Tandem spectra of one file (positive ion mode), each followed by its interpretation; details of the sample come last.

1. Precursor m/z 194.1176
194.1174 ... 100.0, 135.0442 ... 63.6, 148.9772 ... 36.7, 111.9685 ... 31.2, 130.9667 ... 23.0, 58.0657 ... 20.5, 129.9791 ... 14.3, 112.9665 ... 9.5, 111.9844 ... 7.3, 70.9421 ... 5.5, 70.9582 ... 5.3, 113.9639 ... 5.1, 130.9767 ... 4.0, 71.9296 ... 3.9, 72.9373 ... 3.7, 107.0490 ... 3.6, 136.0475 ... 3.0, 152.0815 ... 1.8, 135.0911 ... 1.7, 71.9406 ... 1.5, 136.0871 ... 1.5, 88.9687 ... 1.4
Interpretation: Ion C11H16NO2+, likely [M]+ of C11H16NO2; structure open. Retention 8.8 min.

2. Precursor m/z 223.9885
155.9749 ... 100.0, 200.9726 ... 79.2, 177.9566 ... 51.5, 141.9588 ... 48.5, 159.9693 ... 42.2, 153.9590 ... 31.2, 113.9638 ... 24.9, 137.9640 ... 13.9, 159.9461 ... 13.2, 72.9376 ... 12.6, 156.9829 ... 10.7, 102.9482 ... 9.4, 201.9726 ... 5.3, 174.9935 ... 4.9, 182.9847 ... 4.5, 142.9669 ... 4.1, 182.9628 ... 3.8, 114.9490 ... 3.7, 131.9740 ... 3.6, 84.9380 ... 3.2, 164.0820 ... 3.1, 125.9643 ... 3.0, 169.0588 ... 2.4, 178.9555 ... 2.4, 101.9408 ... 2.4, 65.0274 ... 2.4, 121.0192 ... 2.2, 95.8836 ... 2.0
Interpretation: Likely inorganic or metal-containing ion. Confidence 0.80. Retention 8.9 min.

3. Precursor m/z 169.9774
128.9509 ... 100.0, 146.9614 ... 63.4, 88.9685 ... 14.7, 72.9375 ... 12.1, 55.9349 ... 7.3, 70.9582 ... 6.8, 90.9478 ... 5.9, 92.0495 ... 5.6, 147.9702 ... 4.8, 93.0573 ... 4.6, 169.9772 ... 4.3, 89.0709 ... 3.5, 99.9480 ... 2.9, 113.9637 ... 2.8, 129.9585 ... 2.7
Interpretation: Likely inorganic or metal-containing ion. Confidence 0.80. Retention 8.8 min.

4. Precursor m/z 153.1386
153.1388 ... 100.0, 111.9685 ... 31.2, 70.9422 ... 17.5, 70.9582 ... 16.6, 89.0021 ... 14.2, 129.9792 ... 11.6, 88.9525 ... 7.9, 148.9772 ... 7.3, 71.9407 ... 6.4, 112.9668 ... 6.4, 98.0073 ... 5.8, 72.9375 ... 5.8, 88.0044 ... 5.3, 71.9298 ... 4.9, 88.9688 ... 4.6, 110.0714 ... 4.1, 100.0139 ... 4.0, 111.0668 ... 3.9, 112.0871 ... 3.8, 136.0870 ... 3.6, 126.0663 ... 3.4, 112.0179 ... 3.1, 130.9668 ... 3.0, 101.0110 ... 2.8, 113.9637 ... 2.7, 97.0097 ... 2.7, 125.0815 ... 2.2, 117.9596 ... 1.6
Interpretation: Best ion formula, uncertain: C9H17N2+. This ion alone may not settle the call. Retention 8.8 min.

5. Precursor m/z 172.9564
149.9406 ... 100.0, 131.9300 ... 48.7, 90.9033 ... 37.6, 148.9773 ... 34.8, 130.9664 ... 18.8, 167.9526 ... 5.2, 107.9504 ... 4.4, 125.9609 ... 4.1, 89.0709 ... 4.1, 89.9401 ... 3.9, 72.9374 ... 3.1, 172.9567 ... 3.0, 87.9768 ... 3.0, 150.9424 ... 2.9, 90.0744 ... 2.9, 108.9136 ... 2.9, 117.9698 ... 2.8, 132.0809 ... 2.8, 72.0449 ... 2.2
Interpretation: Likely inorganic or metal-containing ion. Confidence 0.80. Retention 8.9 min.

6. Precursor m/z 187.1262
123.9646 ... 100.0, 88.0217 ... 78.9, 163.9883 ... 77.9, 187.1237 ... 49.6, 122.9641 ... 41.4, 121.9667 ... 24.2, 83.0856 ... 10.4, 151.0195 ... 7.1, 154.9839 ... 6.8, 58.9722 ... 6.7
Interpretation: Best ion formula, uncertain: C9H19N2S+. This scan alone may not settle the call. Some main peaks are unassigned, so the spectrum may be mixed. Retention 8.6 min.

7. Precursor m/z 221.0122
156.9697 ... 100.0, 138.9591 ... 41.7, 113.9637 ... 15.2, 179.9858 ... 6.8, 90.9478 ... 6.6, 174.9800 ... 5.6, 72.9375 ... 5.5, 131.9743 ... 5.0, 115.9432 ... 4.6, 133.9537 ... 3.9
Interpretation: Likely inorganic or metal-containing ion. Confidence 0.80. Retention 8.9 min.

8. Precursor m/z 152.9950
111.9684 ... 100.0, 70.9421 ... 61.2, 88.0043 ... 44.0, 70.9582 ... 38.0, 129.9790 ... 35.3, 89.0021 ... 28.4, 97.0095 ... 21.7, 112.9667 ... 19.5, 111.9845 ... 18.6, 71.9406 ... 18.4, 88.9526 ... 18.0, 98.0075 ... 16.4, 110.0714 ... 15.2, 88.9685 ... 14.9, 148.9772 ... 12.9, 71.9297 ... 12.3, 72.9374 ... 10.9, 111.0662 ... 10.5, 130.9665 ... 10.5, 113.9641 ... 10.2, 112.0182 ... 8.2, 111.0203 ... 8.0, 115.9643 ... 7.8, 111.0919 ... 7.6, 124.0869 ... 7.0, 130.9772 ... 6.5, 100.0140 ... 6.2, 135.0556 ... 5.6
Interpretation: Likely inorganic or metal-containing ion. Confidence 0.80. Retention 8.7 min.

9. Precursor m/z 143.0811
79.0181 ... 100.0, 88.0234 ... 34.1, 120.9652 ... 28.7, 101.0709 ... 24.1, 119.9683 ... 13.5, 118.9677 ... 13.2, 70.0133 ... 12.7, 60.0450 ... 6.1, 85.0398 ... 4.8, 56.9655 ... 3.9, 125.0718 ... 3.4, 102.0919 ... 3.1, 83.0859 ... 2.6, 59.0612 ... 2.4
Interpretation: Best ion formula, uncertain: C6H11N2O2+. Confidence 0.51. Retention 8.7 min.
Peak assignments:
m/z 101.0709 C4H9N2O+ (loss of C2H2O)
m/z 85.0398 C3H5N2O+ (loss of C3H6O)
m/z 79.0181 C5H3O+ (loss of CH8N2O)
m/z 60.0450 C2H6NO+ (loss of C4H5NO)

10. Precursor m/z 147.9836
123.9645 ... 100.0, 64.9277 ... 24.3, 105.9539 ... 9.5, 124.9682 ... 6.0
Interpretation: Likely inorganic or metal-containing ion. Confidence 0.80. Retention 8.9 min.

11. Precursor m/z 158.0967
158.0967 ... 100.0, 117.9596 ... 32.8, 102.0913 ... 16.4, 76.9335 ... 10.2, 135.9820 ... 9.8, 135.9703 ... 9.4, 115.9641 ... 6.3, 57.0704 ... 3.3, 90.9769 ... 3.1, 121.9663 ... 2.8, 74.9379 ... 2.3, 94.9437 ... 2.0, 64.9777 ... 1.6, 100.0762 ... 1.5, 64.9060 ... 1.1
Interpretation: Likely inorganic or metal-containing ion. This scan alone may not settle the call. Confidence 0.78. Retention 8.7 min.

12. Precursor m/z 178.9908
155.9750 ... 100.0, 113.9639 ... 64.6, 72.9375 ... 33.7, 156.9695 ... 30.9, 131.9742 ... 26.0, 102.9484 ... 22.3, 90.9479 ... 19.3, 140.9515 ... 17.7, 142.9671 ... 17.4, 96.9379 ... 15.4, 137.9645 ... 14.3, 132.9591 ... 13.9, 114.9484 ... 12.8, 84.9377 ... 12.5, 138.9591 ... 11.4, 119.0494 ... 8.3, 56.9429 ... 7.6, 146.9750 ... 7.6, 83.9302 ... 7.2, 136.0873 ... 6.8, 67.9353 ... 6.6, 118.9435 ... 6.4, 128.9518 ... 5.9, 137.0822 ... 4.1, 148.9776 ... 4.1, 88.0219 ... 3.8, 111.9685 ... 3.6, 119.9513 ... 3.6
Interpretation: Likely inorganic or metal-containing ion. Confidence 0.80. Retention 8.8 min.

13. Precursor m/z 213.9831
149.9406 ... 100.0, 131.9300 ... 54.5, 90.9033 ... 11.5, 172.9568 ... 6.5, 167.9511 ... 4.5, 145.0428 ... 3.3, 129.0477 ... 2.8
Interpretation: Likely inorganic or metal-containing ion. Confidence 0.80. Retention 8.9 min.

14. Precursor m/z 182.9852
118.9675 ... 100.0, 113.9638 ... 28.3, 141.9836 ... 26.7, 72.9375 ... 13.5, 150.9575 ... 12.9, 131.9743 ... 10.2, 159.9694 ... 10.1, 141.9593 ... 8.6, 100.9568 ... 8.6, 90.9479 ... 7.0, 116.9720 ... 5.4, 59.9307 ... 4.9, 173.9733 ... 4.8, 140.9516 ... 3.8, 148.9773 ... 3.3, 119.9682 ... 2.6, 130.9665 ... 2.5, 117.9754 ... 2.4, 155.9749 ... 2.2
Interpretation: Likely inorganic or metal-containing ion. Confidence 0.80. Retention 8.6 min.

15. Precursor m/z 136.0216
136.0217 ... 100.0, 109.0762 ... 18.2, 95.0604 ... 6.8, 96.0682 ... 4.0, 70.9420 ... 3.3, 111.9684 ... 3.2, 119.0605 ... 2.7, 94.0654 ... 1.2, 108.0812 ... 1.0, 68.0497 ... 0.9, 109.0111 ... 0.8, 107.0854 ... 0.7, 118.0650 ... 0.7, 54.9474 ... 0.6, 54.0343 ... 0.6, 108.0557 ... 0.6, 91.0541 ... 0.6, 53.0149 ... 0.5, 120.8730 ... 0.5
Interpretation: Best ion formula, uncertain: C7H6NS+. The call may need more than this one scan. Retention 8.9 min.

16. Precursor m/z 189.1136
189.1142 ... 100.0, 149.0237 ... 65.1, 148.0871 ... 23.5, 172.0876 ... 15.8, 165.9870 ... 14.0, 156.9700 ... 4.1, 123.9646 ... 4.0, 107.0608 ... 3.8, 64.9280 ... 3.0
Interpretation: The ion is C10H13N4+. Retention 8.6 min.

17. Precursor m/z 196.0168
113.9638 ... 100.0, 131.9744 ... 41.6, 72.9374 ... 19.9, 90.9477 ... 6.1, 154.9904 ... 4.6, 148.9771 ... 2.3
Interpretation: Likely inorganic or metal-containing ion. Confidence 0.80. Retention 8.6 min.

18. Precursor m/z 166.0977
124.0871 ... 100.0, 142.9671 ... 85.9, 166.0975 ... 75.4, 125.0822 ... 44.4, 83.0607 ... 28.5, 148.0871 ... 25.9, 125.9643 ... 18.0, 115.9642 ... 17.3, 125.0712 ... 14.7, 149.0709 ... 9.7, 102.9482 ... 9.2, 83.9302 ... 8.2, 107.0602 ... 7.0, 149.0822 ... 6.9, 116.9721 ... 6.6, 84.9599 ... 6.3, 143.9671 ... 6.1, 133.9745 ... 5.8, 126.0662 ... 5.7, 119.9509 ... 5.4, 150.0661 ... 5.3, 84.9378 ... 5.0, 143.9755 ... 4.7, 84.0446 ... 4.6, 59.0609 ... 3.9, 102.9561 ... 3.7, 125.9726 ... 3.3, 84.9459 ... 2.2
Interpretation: Ion C8H12N3O+, likely [M+H]+ of C8H11N3O; structure open. Confidence 0.80. Retention 8.8 min.
Peak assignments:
m/z 166.0975 C8H12N3O+ precursor
m/z 150.0661 C7H8N3O+ (loss of CH4)
m/z 149.0709 C8H9N2O+ (loss of NH3)
m/z 148.0871 C8H10N3+ (loss of H2O)
m/z 126.0662 C5H8N3O+ (loss of C3H4)
m/z 125.0712 C6H9N2O+ (loss of C2H3N)
m/z 124.0871 C6H10N3+ (loss of C2H2O)
m/z 107.0602 C6H7N2+ (loss of C2H5NO)
m/z 84.0446 C4H6NO+ (loss of C4H6N2)
m/z 83.0607 C4H7N2+ (loss of C4H5NO)

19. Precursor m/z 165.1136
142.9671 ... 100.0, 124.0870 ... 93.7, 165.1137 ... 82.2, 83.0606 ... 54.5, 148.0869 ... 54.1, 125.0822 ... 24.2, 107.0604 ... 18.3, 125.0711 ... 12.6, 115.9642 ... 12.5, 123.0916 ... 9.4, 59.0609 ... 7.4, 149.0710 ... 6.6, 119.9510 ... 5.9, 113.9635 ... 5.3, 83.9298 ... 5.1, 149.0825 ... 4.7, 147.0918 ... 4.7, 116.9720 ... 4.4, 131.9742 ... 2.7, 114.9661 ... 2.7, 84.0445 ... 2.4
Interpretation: Best ion formula, uncertain: C8H13N4+. Confidence 0.80. Retention 8.8 min.
Peak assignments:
m/z 165.1137 C8H13N4+ precursor
m/z 149.0825 C7H9N4+ (loss of CH4)
m/z 148.0869 C8H10N3+ (loss of NH3)
m/z 125.0822 C5H9N4+ (loss of C3H4)
m/z 124.0870 C6H10N3+ (loss of C2H3N)
m/z 123.0916 C7H11N2+ (loss of CH2N2)
m/z 107.0604 C6H7N2+ (loss of C2H6N2)
m/z 83.0606 C4H7N2+ (loss of C4H6N2)
m/z 59.0609 C2H7N2+

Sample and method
Mass spectrometer: Q Exactive
Method: C18 reversed-phase UHPLC, Q Exactive, LC-MS/MS
Run type: standard
Material: Sigma chemical standard mixture
Study: ONR - Primary - Standards
